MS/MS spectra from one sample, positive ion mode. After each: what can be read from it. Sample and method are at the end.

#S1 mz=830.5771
371.2581;999(C24H35O3+) 407.2794;899(C24H39O5+) 389.2686;804(C24H37O4+) 353.2474;618(C24H33O2+) 372.2615;221 408.2827;201 390.2721;175 354.2507;134 335.2363;128(C24H31O+) 325.2520;102(C23H33O+) 231.1742;69(C16H23O+) 355.2623;66(C24H35O2+) 213.1638;64(C16H21+) 373.2718;59(C24H37O3+) 245.1535;52(C16H21O2+) 307.2409;50(C23H31+) 227.1431;47(C16H19O+) 424.3057;47(C24H42NO5+) 317.2258;41(C24H29+) 271.1685;39 159.1169;37 199.1483;37 243.1376;36 147.1170;32 391.2812;32 209.1329;32 145.1014;32 313.2151;30 343.2625;30 161.1323;29 336.2399;28 229.1587;27 259.1688;26 447.3469;25 197.1325;25 211.1478;25
Call: Likely 3-Dehydrocholic acid, CC(CCC(=O)O)C1CCC2C3C(O)CC4CC(=O)CCC4(C)C3CC(O)C12C or a close isomer (C24H38O5, [2M+NH4]+). Another ion of the same compound would help confirm this. Elutes at 4.1 min.

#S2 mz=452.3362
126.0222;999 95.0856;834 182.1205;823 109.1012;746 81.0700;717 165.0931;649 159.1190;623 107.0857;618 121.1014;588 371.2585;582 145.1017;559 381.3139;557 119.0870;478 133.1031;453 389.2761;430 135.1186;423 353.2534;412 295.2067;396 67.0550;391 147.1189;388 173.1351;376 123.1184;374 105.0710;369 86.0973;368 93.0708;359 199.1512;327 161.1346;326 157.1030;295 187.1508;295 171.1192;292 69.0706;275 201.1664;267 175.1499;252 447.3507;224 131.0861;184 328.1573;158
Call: Ion formula C26H46NO5+; adduct and structure open. A better scan would help confirm this. Much of the strong signal is not assigned to this ion. Elutes at 4.1 min.

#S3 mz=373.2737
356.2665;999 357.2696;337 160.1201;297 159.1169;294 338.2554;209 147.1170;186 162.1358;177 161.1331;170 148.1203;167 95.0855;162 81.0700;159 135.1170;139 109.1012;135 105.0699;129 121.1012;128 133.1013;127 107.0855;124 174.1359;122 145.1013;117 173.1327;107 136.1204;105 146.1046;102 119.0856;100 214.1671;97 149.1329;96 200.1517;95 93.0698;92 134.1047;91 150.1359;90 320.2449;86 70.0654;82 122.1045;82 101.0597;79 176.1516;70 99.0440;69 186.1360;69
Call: Best ion formula, uncertain: C24H37O3+. May be an in-source fragment. Much of the strong signal is not assigned to this ion. Elutes at 4.2 min.

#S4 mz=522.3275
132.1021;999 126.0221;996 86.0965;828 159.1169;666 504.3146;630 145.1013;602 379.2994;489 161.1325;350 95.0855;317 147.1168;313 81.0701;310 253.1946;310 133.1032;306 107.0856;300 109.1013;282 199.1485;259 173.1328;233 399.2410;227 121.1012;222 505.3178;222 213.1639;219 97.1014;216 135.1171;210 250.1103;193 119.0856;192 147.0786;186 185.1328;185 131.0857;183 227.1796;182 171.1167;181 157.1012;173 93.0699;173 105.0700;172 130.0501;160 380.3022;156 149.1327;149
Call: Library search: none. Candidate ion formulas, none certain: C29H48NO5S+, score 0.22. Low-mass fragments fit 173.1328 C13H17+, 171.1167 C13H15+, 161.1325 C12H17+, 159.1169 C12H15+, 157.1012 C12H13+, 149.1327 C11H17+, 147.1168 C11H15+, 145.1013 C11H13+, 135.1171 C10H15+, 132.1021 C6H14NO2+, 131.0857 C10H11+, 130.0501 C5H8NO3+, 121.1012 C9H13+, 119.0856 C9H11+, 109.1013 C8H13+, 107.0856 C8H11+, 105.0700 C8H9+, 97.1014 C7H13+, 95.0855 C7H11+, 93.0699 C7H9+, 86.0965 C5H12N+, 81.0701 C6H9+. Elutes at 4.2 min.

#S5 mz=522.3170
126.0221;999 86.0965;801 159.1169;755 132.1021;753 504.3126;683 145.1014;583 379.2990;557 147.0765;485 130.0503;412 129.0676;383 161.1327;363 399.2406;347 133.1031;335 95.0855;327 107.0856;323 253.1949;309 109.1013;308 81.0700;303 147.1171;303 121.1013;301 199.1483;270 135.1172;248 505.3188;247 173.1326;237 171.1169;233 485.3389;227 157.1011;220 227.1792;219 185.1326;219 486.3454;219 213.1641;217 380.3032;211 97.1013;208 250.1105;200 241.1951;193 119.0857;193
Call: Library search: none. Candidate ion formulas, none certain: C27H44N3O7+, score 0.09. Low-mass fragments fit 173.1326 C13H17+, 171.1169 C13H15+, 161.1327 C12H17+, 159.1169 C12H15+, 157.1011 C12H13+, 147.1171 C11H15+, 147.0765 C5H11N2O3+, 145.1014 C11H13+, 135.1172 C10H15+, 132.1021 C6H14NO2+, 130.0503 C5H8NO3+, 121.1013 C9H13+, 119.0857 C9H11+, 109.1013 C8H13+, 107.0856 C8H11+, 97.1013 C7H13+, 95.0855 C7H11+, 86.0965 C5H12N+, 81.0700 C6H9+. Elutes at 4.2 min.

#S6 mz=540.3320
59.0496;999(C3H7O+) 166.0534;874(C5H12NO3S+) 126.0221;583(C2H8NO3S+) 504.3145;440(C29H46NO4S+) 117.0926;290 107.0856;226(C8H11+) 159.1169;225(C12H15+) 145.1016;221(C11H13+) 505.3188;215 379.2999;204(C27H39O+) 109.1013;203(C8H13+) 95.0856;189(C7H11+) 74.0239;187(C2H4NO2+) 81.0708;186(C6H9+) 147.1173;180(C11H15+) 135.1188;179 121.1015;163(C9H13+) 253.1956;158(C19H25+) 133.1032;153 201.1642;151(C15H21+) 161.1325;149(C12H17+) 119.0856;132(C9H11+) 339.2679;125(C24H35O+) 447.3475;124(C28H47O4+) 440.3254;122 171.1195;119(C10H19S+) 75.0268;116(C3H7S+) 522.3274;116(C29H48NO5S+) 97.1024;109 173.1353;108(C10H21S+) 132.1036;108 185.1355;106(C11H21S+) 149.1345;106 199.1516;105(C12H23S+) 321.2637;105(C17H37O5+) 157.1034;103
Call: Best ion formula, uncertain: C29H50NO6S+. Elutes at 4.2 min.

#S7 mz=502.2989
502.2987;999(C29H44NO4S+ precursor) 148.0040;130 159.1190;80 121.1013;76(C9H13+) 95.0855;72(C7H11+) 133.1014;70(C10H13+) 81.0700;68(C6H9+) 107.0857;67(C8H11+) 145.1013;63(C11H13+) 173.1328;59(C13H17+) 109.1012;56(C8H13+) 119.0857;56(C9H11+) 135.1169;53(C10H15+) 147.1171;52(C11H15+) 161.1324;52(C12H17+) 93.0700;51(C7H9+) 175.1487;49(C13H19+) 105.0702;40(C8H9+) 171.1170;38(C13H15+) 187.1488;38(C14H19+) 157.1013;36(C12H13+) 486.2727;35 131.0871;35 126.0238;35 199.1509;35(C12H23S+) 447.3560;35 86.0973;34(C5H12N+) 235.1730;33(C12H27O2S+) 123.0821;33 355.2686;32(C21H39O2S+) 185.1353;30(C11H21S+) 123.1184;28 189.1666;27(C11H25S+) 97.0656;27(C6H9O+) 135.0823;26 149.1343;26
Call: Best ion formula, uncertain: C29H44NO4S+. May be an in-source fragment. Elutes at 4.2 min.

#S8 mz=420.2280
295.1434;999(C18H19N2O2+) 166.0864;594(C9H12NO2+) 130.0654;341(C9H8N+) 296.1466;250 180.1021;196(C10H14NO2+) 291.1699;109(C16H23N2O3+) 167.0900;68 303.1692;64(C17H23N2O3+) 131.0688;36 369.2423;29 387.2526;28 124.0760;26 292.1732;24 164.0707;24 181.1055;21
Call: Best ion formula, uncertain: C25H30N3O3+. Elutes at 4.2 min.

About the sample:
Organism: Mus musculus
MS platform: Q-Exactive
Preparation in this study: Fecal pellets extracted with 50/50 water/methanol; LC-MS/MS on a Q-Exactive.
Sample metadata: setting: In chamber; dose: 8 weeks; genotype: LDLR knockout; extract: 50/50 water/methanol; time: collection 10; latitude and longitude as deposited: 32.84 N, 117.26 W; material: feces; cage: 1; medium: high-fat diet; treatment: intermittent hypoxia (IHH)
Dataset: Mouse Fecal Metabolites
